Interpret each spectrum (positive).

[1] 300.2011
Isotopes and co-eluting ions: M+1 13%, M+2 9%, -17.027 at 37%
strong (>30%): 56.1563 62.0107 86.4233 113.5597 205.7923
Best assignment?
Best ion formula, uncertain: C12H30NO7+. Another ion of the same compound would help confirm this. Some main peaks are unassigned, so the spectrum may be mixed. It comes off at 7.4 min. CE 50.

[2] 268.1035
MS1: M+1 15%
strong (>30%): 136.0616 [C5H6N5+]
medium (5-30%): 89.5836 136.4292 137.9013 185.8108 200.5568
Annotation?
Ion formula C10H14N5O4+; adduct and structure open. Confidence 0.96. It comes off at 7.4 min. CE 50.
Possible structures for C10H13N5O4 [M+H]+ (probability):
- 2-(hydroxymethyl)-5-(2-imino-1H-purin-9-yl)oxolane-3,4-diol, N=c1nc2c(c[nH]1)ncn2C1OC(CO)C(O)C1O (16%)
- Adenosine, Nc1ncnc2c1ncn2C1OC(CO)C(O)C1O (6%)
- 2-(6-aminopurin-9-yl)oxane-3,4,5-triol, Nc1ncnc2c1ncn2C1OCC(O)C(O)C1O (5%)
- not listed (73%)

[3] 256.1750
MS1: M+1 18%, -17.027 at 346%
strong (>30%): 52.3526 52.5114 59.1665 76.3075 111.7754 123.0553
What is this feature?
Ion formula C10H26NO6+; adduct and structure open. Another ion of the same compound would help confirm this. Some main peaks are unassigned, so the spectrum may be mixed. It comes off at 7.4 min. CE 50.

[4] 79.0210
strong (>30%): 79.0211 [C2H7OS+ precursor]
medium (5-30%): 44.4155 45.4460 61.0107 [C2H5S+ (loss of H2O)] 63.9978
What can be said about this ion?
C2H6OS, seen as [M+H]+; assigned to Dimethyl sulfoxide, C[S+](C)[O-]. Confidence 0.90. It comes off at 7.4 min. CE 50.
Possible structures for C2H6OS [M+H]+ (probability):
- Dimethyl sulfoxide, C[S+](C)[O-] (90%)
- not listed (10%)

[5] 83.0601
strong (>30%): 42.0337 [C2H4N+ (loss of C2H3N)]
medium (5-30%): 83.0602 [C4H7N2+ precursor]
weak (<5%): 61.5680 65.6401 67.8800 74.2025 78.7350
What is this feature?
Ion formula C4H7N2+; adduct and structure open. This scan alone may not settle the call. Confidence 0.98. It comes off at 7.4 min. CE 50.

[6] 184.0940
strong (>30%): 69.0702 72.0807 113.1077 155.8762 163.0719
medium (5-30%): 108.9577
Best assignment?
Best ion formula, uncertain: C7H15NNaO3+. This scan alone may not settle the call. Some main peaks are unassigned, so the spectrum may be mixed. The spectrum may be mixed. It comes off at 7.4 min. CE 50.

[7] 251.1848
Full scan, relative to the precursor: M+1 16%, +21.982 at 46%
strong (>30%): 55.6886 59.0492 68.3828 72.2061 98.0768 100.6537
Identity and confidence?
Ion formula C12H27O5+; adduct and structure open. This scan alone may not settle the call. Some main peaks are unassigned, so the spectrum may be mixed. It comes off at 7.4 min. CE 50.

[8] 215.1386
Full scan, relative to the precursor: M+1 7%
strong (>30%): 169.1329 [C9H17N2O+ (loss of CH2O2)] 215.1392 [C10H19N2O3+ precursor]
medium (5-30%): 58.0651 [C3H8N+] 62.9816 84.0807 [C5H10N+]
Which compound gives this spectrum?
Ion C10H19N2O3+, likely [M+H]+ of C10H18N2O3; structure open. Class: Carboxylic acids and derivatives. Confidence 0.85. It comes off at 7.4 min. CE 50.
Possible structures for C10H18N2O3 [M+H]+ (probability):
- 2-[(2-oxoazepan-3-yl)amino]butanoic acid, CCC(NC1CCCCNC1=O)C(=O)O (13%)
- not listed (87%)

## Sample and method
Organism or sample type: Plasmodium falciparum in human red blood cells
Acquired on: Thermo Orbitrap Exploris 240
Sample metadata: health: infected; time: 12 h; strain: PfD7-GFP; dose: 41 µM; material: red blood cells; chromatography: HILIC; Atlantis Premier BEH Z-HILIC (100 x 2.1mm, 1.7um)
Title: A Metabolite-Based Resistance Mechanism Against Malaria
